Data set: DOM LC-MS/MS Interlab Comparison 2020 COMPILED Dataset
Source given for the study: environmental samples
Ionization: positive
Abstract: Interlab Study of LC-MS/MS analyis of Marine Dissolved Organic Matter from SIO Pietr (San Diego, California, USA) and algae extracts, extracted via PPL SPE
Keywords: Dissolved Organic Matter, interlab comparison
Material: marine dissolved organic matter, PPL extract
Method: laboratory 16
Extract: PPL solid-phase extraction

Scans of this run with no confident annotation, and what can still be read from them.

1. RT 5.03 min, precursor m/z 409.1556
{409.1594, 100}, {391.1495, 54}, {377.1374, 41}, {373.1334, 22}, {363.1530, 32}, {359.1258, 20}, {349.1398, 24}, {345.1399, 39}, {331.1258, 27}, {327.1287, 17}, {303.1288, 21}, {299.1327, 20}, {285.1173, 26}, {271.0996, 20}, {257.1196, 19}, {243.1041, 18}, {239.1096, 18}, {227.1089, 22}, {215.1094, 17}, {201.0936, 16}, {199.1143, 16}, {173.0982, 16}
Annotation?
Reads as calcium adduct ion (CaC14H31N3O6S+). Confidence 0.60.

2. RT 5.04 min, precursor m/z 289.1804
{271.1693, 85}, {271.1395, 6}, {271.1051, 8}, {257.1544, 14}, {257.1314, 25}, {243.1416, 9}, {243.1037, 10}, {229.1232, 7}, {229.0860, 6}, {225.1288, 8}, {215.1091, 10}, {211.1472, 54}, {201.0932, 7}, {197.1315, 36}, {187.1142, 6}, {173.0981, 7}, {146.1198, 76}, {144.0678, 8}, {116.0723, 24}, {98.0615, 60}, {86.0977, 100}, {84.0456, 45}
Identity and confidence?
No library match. No formula scored well. Mass differences fit H2O to 271.1693, CH4O to 257.1544.

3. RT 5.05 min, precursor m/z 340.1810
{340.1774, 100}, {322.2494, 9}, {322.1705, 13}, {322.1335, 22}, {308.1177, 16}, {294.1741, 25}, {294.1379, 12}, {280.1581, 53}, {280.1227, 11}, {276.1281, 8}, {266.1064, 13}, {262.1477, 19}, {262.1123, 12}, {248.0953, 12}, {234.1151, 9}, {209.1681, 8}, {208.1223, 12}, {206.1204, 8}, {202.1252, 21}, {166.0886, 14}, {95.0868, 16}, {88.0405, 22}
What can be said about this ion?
Reads as calcium adduct ion (CaC16H30NO4+). Confidence 0.53.

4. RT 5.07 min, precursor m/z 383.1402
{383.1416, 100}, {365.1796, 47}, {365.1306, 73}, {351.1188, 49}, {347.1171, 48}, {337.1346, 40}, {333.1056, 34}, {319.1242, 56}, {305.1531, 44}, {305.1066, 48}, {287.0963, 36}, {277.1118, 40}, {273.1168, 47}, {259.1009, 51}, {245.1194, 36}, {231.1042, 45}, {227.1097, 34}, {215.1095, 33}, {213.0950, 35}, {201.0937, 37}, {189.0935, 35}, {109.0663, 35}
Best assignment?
Reads as calcium adduct ion (CaC12H29N3O6S+). A better scan would help confirm this. Confidence 0.51.

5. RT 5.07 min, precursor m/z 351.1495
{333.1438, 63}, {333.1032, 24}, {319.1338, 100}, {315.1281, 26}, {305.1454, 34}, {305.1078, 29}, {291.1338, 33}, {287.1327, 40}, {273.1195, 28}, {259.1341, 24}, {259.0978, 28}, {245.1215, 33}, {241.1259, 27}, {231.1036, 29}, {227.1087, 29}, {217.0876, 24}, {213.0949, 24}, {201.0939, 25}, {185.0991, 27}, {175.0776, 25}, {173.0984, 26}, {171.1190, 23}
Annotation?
Reads as calcium adduct ion (CaC12H29N3O4S+). Confidence 0.58.

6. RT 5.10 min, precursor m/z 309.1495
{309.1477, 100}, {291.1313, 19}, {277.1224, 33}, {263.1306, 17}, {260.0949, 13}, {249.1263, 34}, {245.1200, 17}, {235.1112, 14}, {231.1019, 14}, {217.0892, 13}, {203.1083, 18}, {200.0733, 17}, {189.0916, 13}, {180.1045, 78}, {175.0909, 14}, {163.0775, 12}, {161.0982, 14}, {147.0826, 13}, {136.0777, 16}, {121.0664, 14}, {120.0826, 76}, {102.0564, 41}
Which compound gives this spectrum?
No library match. No formula scored well. Mass differences fit CH4O to 277.1224, C6H6 to 231.1019.

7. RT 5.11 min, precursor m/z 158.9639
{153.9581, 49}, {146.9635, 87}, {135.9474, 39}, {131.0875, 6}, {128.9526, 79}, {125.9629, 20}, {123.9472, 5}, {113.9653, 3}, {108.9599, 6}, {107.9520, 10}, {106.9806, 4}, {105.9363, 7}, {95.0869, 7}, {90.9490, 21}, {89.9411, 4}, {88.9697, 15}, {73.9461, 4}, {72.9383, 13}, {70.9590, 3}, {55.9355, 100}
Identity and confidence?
Likely inorganic or metal-containing ion. Confidence 0.80.

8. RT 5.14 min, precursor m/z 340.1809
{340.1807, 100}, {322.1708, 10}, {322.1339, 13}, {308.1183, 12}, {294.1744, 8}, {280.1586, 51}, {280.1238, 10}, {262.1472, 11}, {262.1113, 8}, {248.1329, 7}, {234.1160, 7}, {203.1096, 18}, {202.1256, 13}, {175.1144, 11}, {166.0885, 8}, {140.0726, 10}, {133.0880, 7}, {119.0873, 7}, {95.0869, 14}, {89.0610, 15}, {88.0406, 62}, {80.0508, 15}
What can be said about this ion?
Reads as calcium adduct ion (CaC16H30NO4+). Confidence 0.53.
